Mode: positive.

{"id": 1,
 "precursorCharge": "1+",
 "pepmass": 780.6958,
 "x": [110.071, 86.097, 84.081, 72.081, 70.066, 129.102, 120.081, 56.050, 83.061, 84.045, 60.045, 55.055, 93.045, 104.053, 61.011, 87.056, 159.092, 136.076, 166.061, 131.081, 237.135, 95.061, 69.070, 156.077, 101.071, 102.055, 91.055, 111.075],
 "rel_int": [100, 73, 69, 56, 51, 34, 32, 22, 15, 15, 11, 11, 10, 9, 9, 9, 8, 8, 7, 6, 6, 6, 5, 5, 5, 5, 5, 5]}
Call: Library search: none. Formula: undetermined. By mass alone: 159.092 C10H11N2+, 156.077 C6H10N3O2+, 131.081 C5H11N2O2+, 120.081 C8H10N+, 110.071 C5H8N3+, 102.055 C4H8NO2+, 101.071 C4H9N2O+, 95.061 C5H7N2+, 93.045 C5H5N2+, 87.056 C3H7N2O+, 86.097 C5H12N+, 84.081 C5H10N+, 84.045 C4H6NO+, 83.061 C4H7N2+, 72.081 C4H10N+, 70.066 C4H8N+, 69.070 C5H9+, 60.045 C2H6NO+, 56.050 C3H6N+, 55.055 C4H7+. Retention time: 2.7 min.

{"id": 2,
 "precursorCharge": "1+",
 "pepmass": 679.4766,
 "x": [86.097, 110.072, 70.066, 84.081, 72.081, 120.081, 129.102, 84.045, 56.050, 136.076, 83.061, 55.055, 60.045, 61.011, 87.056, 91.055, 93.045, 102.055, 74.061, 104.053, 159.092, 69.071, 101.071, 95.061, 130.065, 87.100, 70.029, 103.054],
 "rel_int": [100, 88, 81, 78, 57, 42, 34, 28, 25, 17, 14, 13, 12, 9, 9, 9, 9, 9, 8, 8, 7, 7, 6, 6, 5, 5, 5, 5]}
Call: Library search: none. Formula: undetermined. By mass alone: 159.092 C10H11N2+, 120.081 C8H10N+, 110.072 C5H8N3+, 102.055 C4H8NO2+, 101.071 C4H9N2O+, 95.061 C5H7N2+, 93.045 C5H5N2+, 91.055 C7H7+, 87.056 C3H7N2O+, 86.097 C5H12N+, 84.081 C5H10N+, 84.045 C4H6NO+, 83.061 C4H7N2+, 74.061 C3H8NO+, 72.081 C4H10N+, 70.066 C4H8N+, 69.071 C5H9+, 60.045 C2H6NO+, 56.050 C3H6N+, 55.055 C4H7+. Retention time: 2.5 min.

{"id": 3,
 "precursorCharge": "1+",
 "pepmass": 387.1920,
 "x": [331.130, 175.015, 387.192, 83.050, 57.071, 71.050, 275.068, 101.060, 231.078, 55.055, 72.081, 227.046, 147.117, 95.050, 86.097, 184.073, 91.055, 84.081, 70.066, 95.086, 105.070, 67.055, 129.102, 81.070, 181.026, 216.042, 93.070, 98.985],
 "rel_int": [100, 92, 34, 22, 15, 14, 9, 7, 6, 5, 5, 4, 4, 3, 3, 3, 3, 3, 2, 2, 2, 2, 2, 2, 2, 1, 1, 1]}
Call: Tentative composition C21H27N2O5+. Confidence 0.75. Retention time: 2.8 min.
Peak formulas, by exact mass: 55.055 C4H7+; 57.071 C4H9+; 71.050 C4H7O+; 72.081 C4H10N+; 83.050 C5H7O+; 101.060 C5H9O2+; 227.046 C12H7N2O3+; 231.078 C12H11N2O3+; 275.068 C13H11N2O5+; 331.130 C17H19N2O5+ (loss of C4H8); 387.192 precursor

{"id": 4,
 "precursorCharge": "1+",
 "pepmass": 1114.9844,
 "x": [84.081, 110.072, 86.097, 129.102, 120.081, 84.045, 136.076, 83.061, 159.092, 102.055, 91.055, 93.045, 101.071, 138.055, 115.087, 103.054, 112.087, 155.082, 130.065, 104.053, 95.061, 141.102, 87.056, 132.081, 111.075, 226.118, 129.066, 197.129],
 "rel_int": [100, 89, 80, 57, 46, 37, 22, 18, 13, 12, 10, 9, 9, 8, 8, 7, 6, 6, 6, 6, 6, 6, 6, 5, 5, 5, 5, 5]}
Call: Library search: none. Formula: undetermined. By mass alone: 159.092 C10H11N2+, 132.081 C9H10N+, 130.065 C9H8N+, 120.081 C8H10N+, 115.087 C5H11N2O+, 112.087 C5H10N3+, 110.072 C5H8N3+, 103.054 C8H7+, 102.055 C4H8NO2+, 101.071 C4H9N2O+, 95.061 C5H7N2+, 93.045 C5H5N2+, 91.055 C7H7+, 87.056 C3H7N2O+, 86.097 C5H12N+, 84.081 C5H10N+, 84.045 C4H6NO+, 83.061 C4H7N2+. Retention time: 2.6 min.

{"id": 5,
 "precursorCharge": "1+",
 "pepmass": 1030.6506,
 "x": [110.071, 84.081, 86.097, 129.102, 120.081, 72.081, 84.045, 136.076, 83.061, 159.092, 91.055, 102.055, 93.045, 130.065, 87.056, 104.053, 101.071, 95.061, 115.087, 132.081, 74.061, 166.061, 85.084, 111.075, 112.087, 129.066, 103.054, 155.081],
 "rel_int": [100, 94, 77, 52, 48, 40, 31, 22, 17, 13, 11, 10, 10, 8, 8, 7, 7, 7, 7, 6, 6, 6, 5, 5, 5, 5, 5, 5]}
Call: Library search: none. Formula: undetermined. By mass alone: 159.092 C10H11N2+, 132.081 C9H10N+, 130.065 C9H8N+, 129.066 C5H9N2O2+, 120.081 C8H10N+, 115.087 C5H11N2O+, 112.087 C5H10N3+, 110.071 C5H8N3+, 103.054 C8H7+, 102.055 C4H8NO2+, 101.071 C4H9N2O+, 95.061 C5H7N2+, 93.045 C5H5N2+, 91.055 C7H7+, 87.056 C3H7N2O+, 86.097 C5H12N+, 84.081 C5H10N+, 84.045 C4H6NO+, 83.061 C4H7N2+, 74.061 C3H8NO+, 72.081 C4H10N+. Retention time: 2.6 min.

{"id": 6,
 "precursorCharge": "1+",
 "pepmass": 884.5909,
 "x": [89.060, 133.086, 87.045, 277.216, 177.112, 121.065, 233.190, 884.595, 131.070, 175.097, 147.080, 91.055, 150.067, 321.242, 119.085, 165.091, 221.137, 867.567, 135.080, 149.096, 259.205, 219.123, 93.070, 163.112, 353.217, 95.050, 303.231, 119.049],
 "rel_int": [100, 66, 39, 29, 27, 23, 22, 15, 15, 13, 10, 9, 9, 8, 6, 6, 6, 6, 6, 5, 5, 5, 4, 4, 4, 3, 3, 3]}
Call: [M+NH4]+ of C44H82O16; best candidate, uncertain: CC(C)(C)CC(C)(C)c1ccc(OCCOCCOCCOCCOCCOCCOCCOCCOCCOCCOCCOCCOCCOCCOCCO)cc1. Confidence 0.56. Retention time: 3.0 min.
Candidates for C44H82O16 [M+NH4]+, with the chance of each: CC(C)(C)CC(C)(C)c1ccc(OCCOCCOCCOCCOCCOCCOCCOCCOCCOCCOCCOCCOCCOCCOCCO)cc1 (56%); something else (44%)
Peak formulas, by exact mass: 87.045 C4H7O2+; 89.060 C4H9O2+; 91.055 C7H7+; 93.070 C7H9+; 119.085 C9H11+; 121.065 C8H9O+; 131.070 C6H11O3+; 133.086 C6H13O3+; 135.080 C9H11O+; 147.080 C10H11O+; 149.096 C10H13O+; 165.091 C10H13O2+; 175.097 C8H15O4+; 177.112 C8H17O4+; 219.123 C10H19O5+; 233.190 C16H25O+; 277.216 C18H29O2+; 321.242 C20H33O3+; 867.567 C44H83O16+ (loss of NH3); 884.595 precursor

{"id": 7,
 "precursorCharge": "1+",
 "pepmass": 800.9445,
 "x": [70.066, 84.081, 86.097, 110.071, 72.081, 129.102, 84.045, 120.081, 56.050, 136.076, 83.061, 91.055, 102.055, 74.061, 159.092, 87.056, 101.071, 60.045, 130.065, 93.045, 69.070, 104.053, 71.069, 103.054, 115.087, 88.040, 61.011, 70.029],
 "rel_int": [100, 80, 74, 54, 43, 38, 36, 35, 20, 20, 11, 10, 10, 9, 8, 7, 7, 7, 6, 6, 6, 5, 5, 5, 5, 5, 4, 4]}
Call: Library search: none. Formula: undetermined. By mass alone: 159.092 C10H11N2+, 130.065 C9H8N+, 120.081 C8H10N+, 110.071 C5H8N3+, 102.055 C4H8NO2+, 101.071 C4H9N2O+, 93.045 C5H5N2+, 91.055 C7H7+, 87.056 C3H7N2O+, 86.097 C5H12N+, 84.081 C5H10N+, 84.045 C4H6NO+, 83.061 C4H7N2+, 74.061 C3H8NO+, 72.081 C4H10N+, 70.066 C4H8N+, 69.070 C5H9+, 60.045 C2H6NO+, 56.050 C3H6N+. Retention time: 2.5 min.

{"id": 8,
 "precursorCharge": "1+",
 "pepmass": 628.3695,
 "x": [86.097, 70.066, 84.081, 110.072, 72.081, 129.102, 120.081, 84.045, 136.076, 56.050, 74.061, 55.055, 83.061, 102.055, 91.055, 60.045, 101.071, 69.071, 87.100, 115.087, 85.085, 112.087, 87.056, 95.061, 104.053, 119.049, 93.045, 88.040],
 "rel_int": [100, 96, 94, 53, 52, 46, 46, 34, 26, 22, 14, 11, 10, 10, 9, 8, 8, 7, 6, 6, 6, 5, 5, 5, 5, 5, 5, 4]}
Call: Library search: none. Formula: undetermined. By mass alone: 120.081 C8H10N+, 115.087 C5H11N2O+, 112.087 C5H10N3+, 110.072 C5H8N3+, 102.055 C4H8NO2+, 101.071 C4H9N2O+, 95.061 C5H7N2+, 91.055 C7H7+, 87.056 C3H7N2O+, 86.097 C5H12N+, 84.081 C5H10N+, 84.045 C4H6NO+, 83.061 C4H7N2+, 74.061 C3H8NO+, 72.081 C4H10N+, 70.066 C4H8N+, 69.071 C5H9+, 60.045 C2H6NO+, 56.050 C3H6N+, 55.055 C4H7+. Retention time: 2.4 min.

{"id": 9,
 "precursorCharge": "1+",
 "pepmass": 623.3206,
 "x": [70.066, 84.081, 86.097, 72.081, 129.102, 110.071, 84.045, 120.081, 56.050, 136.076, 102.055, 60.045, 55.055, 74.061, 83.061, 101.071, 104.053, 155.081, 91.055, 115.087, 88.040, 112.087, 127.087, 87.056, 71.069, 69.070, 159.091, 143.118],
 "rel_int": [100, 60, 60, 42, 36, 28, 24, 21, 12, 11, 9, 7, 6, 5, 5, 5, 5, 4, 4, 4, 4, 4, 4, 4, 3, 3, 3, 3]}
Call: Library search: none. Formula: undetermined. By mass alone: 120.081 C8H10N+, 110.071 C5H8N3+, 102.055 C4H8NO2+, 86.097 C5H12N+, 84.081 C5H10N+, 84.045 C4H6NO+, 74.061 C3H8NO+, 72.081 C4H10N+, 70.066 C4H8N+, 60.045 C2H6NO+, 56.050 C3H6N+, 55.055 C4H7+. Retention time: 2.3 min.

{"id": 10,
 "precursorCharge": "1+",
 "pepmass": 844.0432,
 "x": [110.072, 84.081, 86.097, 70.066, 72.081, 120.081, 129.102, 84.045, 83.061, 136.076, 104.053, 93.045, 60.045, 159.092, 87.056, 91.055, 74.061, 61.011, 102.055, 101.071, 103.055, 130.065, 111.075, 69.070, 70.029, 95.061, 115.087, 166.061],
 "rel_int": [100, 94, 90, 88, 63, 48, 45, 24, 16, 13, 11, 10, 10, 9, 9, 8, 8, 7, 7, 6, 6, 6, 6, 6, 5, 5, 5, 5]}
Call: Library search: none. Formula: undetermined. By mass alone: 159.092 C10H11N2+, 130.065 C9H8N+, 120.081 C8H10N+, 115.087 C5H11N2O+, 110.072 C5H8N3+, 103.055 C8H7+, 102.055 C4H8NO2+, 101.071 C4H9N2O+, 95.061 C5H7N2+, 93.045 C5H5N2+, 91.055 C7H7+, 87.056 C3H7N2O+, 86.097 C5H12N+, 84.081 C5H10N+, 84.045 C4H6NO+, 83.061 C4H7N2+, 74.061 C3H8NO+, 72.081 C4H10N+, 70.066 C4H8N+, 70.029 C3H4NO+, 69.070 C5H9+, 60.045 C2H6NO+. Retention time: 2.7 min.

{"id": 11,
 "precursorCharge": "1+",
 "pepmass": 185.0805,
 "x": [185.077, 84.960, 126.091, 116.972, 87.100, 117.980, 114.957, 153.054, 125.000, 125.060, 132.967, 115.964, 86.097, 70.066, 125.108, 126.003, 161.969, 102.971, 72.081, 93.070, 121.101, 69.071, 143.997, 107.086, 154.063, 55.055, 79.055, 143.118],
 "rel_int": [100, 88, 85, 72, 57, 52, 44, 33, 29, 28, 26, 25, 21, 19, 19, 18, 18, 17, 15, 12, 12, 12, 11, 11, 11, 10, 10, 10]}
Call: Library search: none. Formula: undetermined. Mass differences fit CH4O to 153.054, C2H4O2 to 125.060. By mass alone: 107.086 C8H11+, 93.070 C7H9+, 79.055 C6H7+, 69.071 C5H9+, 55.055 C4H7+. Retention time: 0.6 min.

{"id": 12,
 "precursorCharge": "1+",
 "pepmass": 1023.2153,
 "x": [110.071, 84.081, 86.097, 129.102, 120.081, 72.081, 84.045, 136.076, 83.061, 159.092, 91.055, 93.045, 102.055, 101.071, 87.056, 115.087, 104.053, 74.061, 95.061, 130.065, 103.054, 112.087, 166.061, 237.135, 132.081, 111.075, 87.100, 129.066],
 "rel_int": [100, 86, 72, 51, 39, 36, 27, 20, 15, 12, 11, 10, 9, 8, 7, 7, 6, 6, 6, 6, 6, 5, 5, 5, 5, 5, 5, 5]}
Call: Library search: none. Formula: undetermined. By mass alone: 159.092 C10H11N2+, 130.065 C9H8N+, 120.081 C8H10N+, 115.087 C5H11N2O+, 112.087 C5H10N3+, 110.071 C5H8N3+, 103.054 C8H7+, 102.055 C4H8NO2+, 101.071 C4H9N2O+, 95.061 C5H7N2+, 93.045 C5H5N2+, 91.055 C7H7+, 87.056 C3H7N2O+, 86.097 C5H12N+, 84.081 C5H10N+, 84.045 C4H6NO+, 83.061 C4H7N2+, 74.061 C3H8NO+, 72.081 C4H10N+. Retention time: 2.6 min.

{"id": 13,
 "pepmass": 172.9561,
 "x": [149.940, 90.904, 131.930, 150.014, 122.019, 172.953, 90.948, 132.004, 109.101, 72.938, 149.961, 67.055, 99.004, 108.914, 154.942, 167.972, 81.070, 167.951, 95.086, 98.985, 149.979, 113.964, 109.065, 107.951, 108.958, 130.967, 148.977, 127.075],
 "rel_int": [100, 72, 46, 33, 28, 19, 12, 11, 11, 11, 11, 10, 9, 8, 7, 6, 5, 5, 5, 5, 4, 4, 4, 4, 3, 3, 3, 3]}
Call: Likely iron adduct ion: FeC4H6N2Cl+. Confidence 0.88. Retention time: 1.6 min.

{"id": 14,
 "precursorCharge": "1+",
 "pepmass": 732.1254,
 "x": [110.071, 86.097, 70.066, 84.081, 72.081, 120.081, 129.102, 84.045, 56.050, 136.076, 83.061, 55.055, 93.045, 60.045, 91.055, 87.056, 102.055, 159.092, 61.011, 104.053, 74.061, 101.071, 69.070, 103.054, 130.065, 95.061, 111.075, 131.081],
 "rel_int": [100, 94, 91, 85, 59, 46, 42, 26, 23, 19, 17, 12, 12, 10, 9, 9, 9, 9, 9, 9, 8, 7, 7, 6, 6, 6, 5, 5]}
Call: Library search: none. Formula: undetermined. By mass alone: 159.092 C10H11N2+, 131.081 C5H11N2O2+, 130.065 C9H8N+, 120.081 C8H10N+, 110.071 C5H8N3+, 103.054 C8H7+, 102.055 C4H8NO2+, 101.071 C4H9N2O+, 95.061 C5H7N2+, 93.045 C5H5N2+, 91.055 C7H7+, 87.056 C3H7N2O+, 86.097 C5H12N+, 84.081 C5H10N+, 84.045 C4H6NO+, 83.061 C4H7N2+, 74.061 C3H8NO+, 72.081 C4H10N+, 70.066 C4H8N+, 69.070 C5H9+, 60.045 C2H6NO+, 56.050 C3H6N+, 55.055 C4H7+. Retention time: 2.6 min.

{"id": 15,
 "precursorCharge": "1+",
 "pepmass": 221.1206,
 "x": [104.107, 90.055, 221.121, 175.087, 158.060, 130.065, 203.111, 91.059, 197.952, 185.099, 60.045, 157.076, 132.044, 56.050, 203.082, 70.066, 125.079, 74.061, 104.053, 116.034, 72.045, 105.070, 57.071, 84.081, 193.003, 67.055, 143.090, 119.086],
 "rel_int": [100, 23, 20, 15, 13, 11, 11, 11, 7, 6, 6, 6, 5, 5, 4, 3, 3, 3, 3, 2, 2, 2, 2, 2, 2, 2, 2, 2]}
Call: [M+H]+ of C9H17NO5, probably pantothenic acid, CC(C)(CO)C(O)C(=O)NCCC(=O)O. The selected precursor is its M+1 isotope peak. Confidence 0.81. Retention time: 0.5 min.

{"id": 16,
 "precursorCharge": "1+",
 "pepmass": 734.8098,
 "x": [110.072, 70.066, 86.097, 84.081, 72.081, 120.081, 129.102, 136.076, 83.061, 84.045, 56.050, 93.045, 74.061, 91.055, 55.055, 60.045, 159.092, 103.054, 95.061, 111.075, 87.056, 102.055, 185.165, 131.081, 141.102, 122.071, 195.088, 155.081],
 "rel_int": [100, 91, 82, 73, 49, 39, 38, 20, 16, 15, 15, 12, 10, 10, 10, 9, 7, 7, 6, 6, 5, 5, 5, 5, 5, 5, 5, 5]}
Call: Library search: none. Formula: undetermined. By mass alone: 159.092 C10H11N2+, 131.081 C5H11N2O2+, 120.081 C8H10N+, 110.072 C5H8N3+, 103.054 C8H7+, 102.055 C4H8NO2+, 95.061 C5H7N2+, 93.045 C5H5N2+, 91.055 C7H7+, 87.056 C3H7N2O+, 86.097 C5H12N+, 84.081 C5H10N+, 84.045 C4H6NO+, 83.061 C4H7N2+, 74.061 C3H8NO+, 72.081 C4H10N+, 70.066 C4H8N+, 60.045 C2H6NO+, 56.050 C3H6N+, 55.055 C4H7+. Retention time: 2.4 min.

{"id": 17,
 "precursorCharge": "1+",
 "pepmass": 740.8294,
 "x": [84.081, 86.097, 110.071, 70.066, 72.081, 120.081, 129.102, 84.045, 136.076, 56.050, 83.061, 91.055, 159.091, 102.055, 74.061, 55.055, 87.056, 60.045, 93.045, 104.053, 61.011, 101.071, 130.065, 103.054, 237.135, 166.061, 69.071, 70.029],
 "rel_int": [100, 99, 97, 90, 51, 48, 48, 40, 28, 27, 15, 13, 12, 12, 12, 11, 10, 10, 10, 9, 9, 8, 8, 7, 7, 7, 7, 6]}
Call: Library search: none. Formula: undetermined. By mass alone: 159.091 C10H11N2+, 130.065 C9H8N+, 120.081 C8H10N+, 110.071 C5H8N3+, 103.054 C8H7+, 102.055 C4H8NO2+, 101.071 C4H9N2O+, 93.045 C5H5N2+, 91.055 C7H7+, 87.056 C3H7N2O+, 86.097 C5H12N+, 84.081 C5H10N+, 84.045 C4H6NO+, 83.061 C4H7N2+, 74.061 C3H8NO+, 72.081 C4H10N+, 70.066 C4H8N+, 70.029 C3H4NO+, 69.071 C5H9+, 60.045 C2H6NO+, 56.050 C3H6N+, 55.055 C4H7+. Retention time: 2.5 min.

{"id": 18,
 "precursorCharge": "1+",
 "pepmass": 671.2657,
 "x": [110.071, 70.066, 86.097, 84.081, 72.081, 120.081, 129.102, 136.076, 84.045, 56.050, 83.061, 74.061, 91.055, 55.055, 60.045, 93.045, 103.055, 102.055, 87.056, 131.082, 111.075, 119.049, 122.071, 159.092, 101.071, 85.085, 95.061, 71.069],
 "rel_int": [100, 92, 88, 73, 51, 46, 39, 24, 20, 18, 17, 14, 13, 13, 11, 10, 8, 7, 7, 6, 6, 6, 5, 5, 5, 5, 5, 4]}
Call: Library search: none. Formula: undetermined. By mass alone: 159.092 C10H11N2+, 131.082 C5H11N2O2+, 122.071 C6H8N3+, 120.081 C8H10N+, 110.071 C5H8N3+, 103.055 C8H7+, 102.055 C4H8NO2+, 93.045 C5H5N2+, 91.055 C7H7+, 87.056 C3H7N2O+, 86.097 C5H12N+, 84.081 C5H10N+, 84.045 C4H6NO+, 83.061 C4H7N2+, 74.061 C3H8NO+, 72.081 C4H10N+, 70.066 C4H8N+, 60.045 C2H6NO+, 56.050 C3H6N+, 55.055 C4H7+. Retention time: 2.5 min.

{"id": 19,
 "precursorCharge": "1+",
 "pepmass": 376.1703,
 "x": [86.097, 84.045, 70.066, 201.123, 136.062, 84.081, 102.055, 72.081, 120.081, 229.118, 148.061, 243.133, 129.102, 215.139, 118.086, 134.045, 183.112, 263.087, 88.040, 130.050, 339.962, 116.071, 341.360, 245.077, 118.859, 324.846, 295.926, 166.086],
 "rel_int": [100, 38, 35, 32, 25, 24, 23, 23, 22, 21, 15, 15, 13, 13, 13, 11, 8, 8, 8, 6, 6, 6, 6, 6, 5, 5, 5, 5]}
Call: [M+H]+ of C15H25N3O8; a weak lead is Ile-Glu-Asp, CCC(C)C(N)C(=O)NC(CCC(=O)O)C(=O)NC(CC(=O)O)C(=O)O or something close to it. Confidence 0.52. Retention time: 0.6 min.
Candidates for C15H25N3O8 [M+H]+, with the chance of each: Ile-Glu-Asp, CCC(C)C(N)C(=O)NC(CCC(=O)O)C(=O)NC(CC(=O)O)C(=O)O (33%); Leu-Glu-Asp, CC(C)CC(N)C(=O)NC(CCC(=O)O)C(=O)NC(CC(=O)O)C(=O)O (5%); something else (62%)
Peak formulas, by exact mass: 70.066 C4H8N+; 72.081 C4H10N+; 84.045 C4H6NO+; 84.081 C5H10N+; 86.097 C5H12N+; 88.040 C3H6NO2+; 102.055 C4H8NO2+; 116.071 C5H10NO2+; 118.086 C5H12NO2+; 120.081 C8H10N+; 129.102 C6H13N2O+; 130.050 C5H8NO3+; 134.045 C4H8NO4+; 136.062 C4H10NO4+; 148.061 C5H10NO4+; 166.086 C9H12NO2+; 183.112 C9H15N2O2+; 201.123 C9H17N2O3+; 215.139 C10H19N2O3+; 229.118 C10H17N2O4+; 245.077 C9H13N2O6+; 263.087 C9H15N2O7+

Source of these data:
Organism: Golden Syrian hamster
Acquired on: Q Exactive Plus
Preparation in this study: Tissue homogenized in water, then 50% methanol; pellet extracted with dichloromethane:methanol 3:1; extracts combined. Thermo Vanquish UHPLC, Kinetex C8 column, Q Exactive Plus, positive mode MS/MS.
Material: gut
Health: infected with Leishmania donovani
Method: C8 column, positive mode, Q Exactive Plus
Treatment: antibiotics
Project: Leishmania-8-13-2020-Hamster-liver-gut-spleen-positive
